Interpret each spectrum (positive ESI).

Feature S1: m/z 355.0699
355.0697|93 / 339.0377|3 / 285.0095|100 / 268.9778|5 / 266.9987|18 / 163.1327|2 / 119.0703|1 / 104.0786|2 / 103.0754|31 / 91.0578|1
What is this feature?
Likely siloxane background ion. Confidence 0.95. Eluted at 1606 s.

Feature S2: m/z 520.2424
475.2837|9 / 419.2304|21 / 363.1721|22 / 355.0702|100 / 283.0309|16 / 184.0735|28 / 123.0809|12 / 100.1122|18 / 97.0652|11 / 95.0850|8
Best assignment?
Likely siloxane background ion. Confidence 0.95. Eluted at 1612 s.

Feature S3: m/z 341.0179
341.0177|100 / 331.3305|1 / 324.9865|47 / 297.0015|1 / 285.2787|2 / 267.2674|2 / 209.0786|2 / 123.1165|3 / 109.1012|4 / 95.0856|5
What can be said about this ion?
Small ions: 123.1165 C9H15+, 109.1012 C8H13+, 95.0856 C7H11+. Ranked ion formulas (unconfirmed): C10H15O9P2+ (score 0.30, explains 47%). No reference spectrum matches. Eluted at 1627 s.

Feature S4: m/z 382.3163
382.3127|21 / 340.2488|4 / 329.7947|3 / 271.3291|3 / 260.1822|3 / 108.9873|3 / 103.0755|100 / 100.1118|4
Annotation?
Small ions: 103.0755 C5H11O2+. Formula: undetermined. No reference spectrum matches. Eluted at 1650 s.

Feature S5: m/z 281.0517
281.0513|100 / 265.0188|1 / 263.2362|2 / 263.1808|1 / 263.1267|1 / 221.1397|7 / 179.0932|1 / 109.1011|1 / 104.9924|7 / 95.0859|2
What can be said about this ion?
Formula: undetermined. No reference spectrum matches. Eluted at 1662 s.

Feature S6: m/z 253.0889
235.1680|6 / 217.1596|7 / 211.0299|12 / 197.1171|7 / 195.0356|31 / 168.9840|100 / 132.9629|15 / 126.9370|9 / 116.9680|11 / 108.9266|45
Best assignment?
Formula: undetermined. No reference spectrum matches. Eluted at 1665 s.

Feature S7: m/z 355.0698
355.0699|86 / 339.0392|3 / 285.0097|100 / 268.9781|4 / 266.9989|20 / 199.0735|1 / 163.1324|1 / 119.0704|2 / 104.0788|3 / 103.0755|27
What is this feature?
Likely siloxane background ion. Confidence 0.95. Eluted at 1668 s.

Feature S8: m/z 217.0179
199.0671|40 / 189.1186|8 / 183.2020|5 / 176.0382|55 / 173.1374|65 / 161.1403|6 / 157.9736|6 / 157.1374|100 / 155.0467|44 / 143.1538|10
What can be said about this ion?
Formula: undetermined. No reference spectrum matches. Eluted at 1679 s.

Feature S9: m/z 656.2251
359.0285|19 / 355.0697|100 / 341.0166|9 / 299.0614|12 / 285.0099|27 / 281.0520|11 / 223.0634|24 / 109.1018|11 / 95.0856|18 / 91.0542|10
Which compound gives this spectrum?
Small ions: 109.1018 C8H13+, 95.0856 C7H11+, 91.0542 C7H7+. Formula: undetermined. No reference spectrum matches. Eluted at 1693 s.

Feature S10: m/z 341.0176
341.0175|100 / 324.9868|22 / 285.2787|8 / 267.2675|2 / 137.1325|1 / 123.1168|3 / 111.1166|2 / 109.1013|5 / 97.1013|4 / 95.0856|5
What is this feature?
Small ions: 137.1325 C10H17+, 123.1168 C9H15+, 111.1166 C8H15+, 109.1013 C8H13+, 97.1013 C7H13+, 95.0856 C7H11+. Formula: undetermined. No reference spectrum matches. Eluted at 1711 s.

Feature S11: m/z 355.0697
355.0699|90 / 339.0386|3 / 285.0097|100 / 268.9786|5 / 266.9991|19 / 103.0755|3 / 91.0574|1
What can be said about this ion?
Likely siloxane background ion. Confidence 0.95. Eluted at 1725 s.

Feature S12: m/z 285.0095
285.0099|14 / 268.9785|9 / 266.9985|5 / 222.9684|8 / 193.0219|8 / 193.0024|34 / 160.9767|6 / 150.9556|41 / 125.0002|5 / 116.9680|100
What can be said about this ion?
Likely inorganic or metal-containing ion. Confidence 0.80. Eluted at 1726 s.

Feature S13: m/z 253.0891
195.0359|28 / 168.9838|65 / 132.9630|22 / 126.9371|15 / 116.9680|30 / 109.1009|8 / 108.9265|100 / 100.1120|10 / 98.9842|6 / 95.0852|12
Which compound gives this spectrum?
Small ions: 109.1009 C8H13+, 95.0852 C7H11+. Formula: undetermined. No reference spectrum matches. Eluted at 1747 s.

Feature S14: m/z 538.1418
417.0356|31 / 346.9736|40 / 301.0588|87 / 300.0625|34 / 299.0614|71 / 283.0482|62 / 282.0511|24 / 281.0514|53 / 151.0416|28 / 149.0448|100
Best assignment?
Formula: undetermined. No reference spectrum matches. Eluted at 1755 s.

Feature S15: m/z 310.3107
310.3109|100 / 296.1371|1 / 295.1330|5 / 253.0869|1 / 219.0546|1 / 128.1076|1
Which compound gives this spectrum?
Tentative composition C20H40NO+. Eluted at 1779 s.

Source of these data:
Source: Mus musculus
Acquired on: LTQ Orbitrap Velos Pro
Material: lung
Method: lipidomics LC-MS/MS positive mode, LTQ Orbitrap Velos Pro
Time: 1 days
Project: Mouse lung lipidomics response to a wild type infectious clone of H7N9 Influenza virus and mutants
